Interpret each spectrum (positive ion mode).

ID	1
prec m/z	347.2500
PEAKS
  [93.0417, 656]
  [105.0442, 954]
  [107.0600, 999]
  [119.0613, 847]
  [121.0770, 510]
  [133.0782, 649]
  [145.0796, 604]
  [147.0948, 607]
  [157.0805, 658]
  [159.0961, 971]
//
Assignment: By mass alone: 107.0600 C6H7N2+, 105.0442 C6H5N2+. No formula scored well. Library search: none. RT 421 s.

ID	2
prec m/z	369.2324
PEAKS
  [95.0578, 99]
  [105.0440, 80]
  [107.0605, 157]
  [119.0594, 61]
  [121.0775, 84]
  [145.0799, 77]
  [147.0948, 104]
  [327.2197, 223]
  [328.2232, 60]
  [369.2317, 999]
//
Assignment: By mass alone: 107.0605 C6H7N2+. No formula scored well. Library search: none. RT 426 s.

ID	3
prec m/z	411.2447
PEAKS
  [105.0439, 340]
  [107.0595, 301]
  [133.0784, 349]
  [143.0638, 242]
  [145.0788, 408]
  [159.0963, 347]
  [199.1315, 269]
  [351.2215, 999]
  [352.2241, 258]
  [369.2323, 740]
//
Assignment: Mass differences fit C2H2O to 369.2323. No formula scored well. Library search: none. RT 426 s.

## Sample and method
Sample origin: Sarcophyton glaucum
Instrument: maXis
Study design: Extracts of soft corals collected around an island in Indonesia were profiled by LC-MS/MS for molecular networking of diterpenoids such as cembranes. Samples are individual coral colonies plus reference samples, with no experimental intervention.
Extract: dichloromethane-methanol (1:1)
Setting: marine, 5-30 m depth
Method: C18 reverse phase, ESI positive, maXis
Material: soft coral, dried
Data set: Indonesian Marine Soft Coral in Sabang Island 2020
